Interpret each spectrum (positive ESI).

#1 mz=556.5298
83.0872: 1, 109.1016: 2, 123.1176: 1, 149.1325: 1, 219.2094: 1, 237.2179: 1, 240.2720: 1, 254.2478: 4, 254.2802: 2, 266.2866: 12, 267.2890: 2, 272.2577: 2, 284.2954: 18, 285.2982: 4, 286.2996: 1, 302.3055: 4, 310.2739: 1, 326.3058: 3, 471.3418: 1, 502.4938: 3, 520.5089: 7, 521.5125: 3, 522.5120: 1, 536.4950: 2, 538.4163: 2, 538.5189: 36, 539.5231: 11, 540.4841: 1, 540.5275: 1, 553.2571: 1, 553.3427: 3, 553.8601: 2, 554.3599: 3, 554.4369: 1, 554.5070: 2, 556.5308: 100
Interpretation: Probably Cer 34:0;O3, C34H69NO4, as [M+H]+. Confidence 0.85. It comes off at 13.0 min.
Annotated peaks: 556.5308 C34H70NO4+ (precursor); 538.5189 C34H68NO3+ loss of H2O; 520.5089 C34H66NO2+ loss of 2 H2O; 326.3058 C20H40NO2+; 302.3055 C18H40NO2+; 284.2954 C18H38NO+; 272.2577 C16H34NO2+; 254.2478 C16H32NO+; 109.1016 C8H13+

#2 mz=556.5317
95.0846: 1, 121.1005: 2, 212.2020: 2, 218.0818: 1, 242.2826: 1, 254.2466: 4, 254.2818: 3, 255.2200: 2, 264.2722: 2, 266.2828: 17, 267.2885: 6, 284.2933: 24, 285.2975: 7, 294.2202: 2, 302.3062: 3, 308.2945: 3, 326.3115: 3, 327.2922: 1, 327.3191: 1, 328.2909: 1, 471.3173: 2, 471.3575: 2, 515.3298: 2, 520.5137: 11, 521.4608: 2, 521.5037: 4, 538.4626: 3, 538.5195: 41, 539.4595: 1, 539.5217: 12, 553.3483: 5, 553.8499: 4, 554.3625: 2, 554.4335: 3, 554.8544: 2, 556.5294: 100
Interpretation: Tentatively the lipid Cer 34:0;O3 (C34H69NO4, [M+H]+). This scan alone may not settle the call. Confidence 0.54. It comes off at 13.1 min.
Annotated peaks: 556.5294 C34H70NO4+ (precursor); 538.5195 C34H68NO3+ loss of H2O; 302.3062 C18H40NO2+; 284.2933 C18H38NO+; 266.2828 C18H36N+; 254.2466 C16H32NO+; 212.2020 C13H26NO+

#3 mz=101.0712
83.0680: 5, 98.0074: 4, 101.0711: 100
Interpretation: Tentative composition C4H9N2O+. It comes off at 13.1 min.

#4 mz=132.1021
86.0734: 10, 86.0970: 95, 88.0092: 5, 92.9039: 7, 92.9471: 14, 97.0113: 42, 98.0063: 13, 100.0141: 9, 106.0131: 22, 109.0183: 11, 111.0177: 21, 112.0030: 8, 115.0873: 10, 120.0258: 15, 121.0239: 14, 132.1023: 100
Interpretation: [M+H]+ of C6H13NO2; a weak lead is Leucine, CC(C)CC(N)C(=O)O or something close to it. It comes off at 13.1 min.

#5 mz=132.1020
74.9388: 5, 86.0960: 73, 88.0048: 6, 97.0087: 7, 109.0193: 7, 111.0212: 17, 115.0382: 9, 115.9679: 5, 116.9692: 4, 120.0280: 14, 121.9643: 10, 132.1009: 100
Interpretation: [M+H]+ of C6H13NO2; a weak lead is Leucine, CC(C)CC(N)C(=O)O or something close to it. Confidence 0.61. It comes off at 13.1 min.
Chance of each structure for C6H13NO2 [M+H]+: Leucine, CC(C)CC(N)C(=O)O (0.61); Isoleucine, CCC(C)C(N)C(=O)O (0.08); none of these (0.31)
Annotated peaks: 132.1009 C6H14NO2+ (precursor); 86.0960 C5H12N+ loss of CH2O2

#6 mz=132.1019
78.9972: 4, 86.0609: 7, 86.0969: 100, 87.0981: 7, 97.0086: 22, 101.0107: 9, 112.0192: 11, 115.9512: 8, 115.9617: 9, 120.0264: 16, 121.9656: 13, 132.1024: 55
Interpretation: [M+H]+ of C6H13NO2; a weak lead is Leucine, CC(C)CC(N)C(=O)O or something close to it. Confidence 0.50. It comes off at 13.1 min.
Chance of each structure for C6H13NO2 [M+H]+: Leucine, CC(C)CC(N)C(=O)O (0.50); Isoleucine, CCC(C)C(N)C(=O)O (0.07); none of these (0.43)
Annotated peaks: 132.1024 C6H14NO2+ (precursor); 86.0969 C5H12N+ loss of CH2O2; 86.0609 C4H8NO+ loss of C2H6O

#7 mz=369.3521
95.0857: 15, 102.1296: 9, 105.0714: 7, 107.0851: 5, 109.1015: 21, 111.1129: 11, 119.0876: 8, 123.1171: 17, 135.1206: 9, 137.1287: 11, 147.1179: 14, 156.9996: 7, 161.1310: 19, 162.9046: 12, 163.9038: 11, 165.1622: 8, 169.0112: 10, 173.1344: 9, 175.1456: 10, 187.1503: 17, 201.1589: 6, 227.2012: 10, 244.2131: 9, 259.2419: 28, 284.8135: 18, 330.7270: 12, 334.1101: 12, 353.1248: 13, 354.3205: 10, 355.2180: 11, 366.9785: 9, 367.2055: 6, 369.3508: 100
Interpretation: [M+H-H2O]+ of C27H46O; a weak lead is Cholesterol, CC(C)CCCC(C)C1CCC2C3CC=C4CC(O)CCC4(C)C3CCC12C or something close to it. It comes off at 13.2 min.

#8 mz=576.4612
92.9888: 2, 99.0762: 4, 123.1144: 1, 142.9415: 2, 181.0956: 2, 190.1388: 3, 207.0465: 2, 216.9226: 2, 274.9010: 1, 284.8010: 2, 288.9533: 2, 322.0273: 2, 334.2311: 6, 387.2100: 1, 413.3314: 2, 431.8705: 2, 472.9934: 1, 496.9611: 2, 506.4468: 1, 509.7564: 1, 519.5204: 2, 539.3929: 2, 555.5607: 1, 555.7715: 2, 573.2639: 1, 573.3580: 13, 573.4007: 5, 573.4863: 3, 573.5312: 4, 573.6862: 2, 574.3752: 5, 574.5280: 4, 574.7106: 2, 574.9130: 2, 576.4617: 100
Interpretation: Tentative composition C33H63NNaO5+. This ion alone may not settle the call. It comes off at 13.3 min.

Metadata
Source: Mus musculus
Mass spectrometer: maXis
Material: cecum
Treatment: Streptococcus with PIC
Title: CalTech murine model autism study
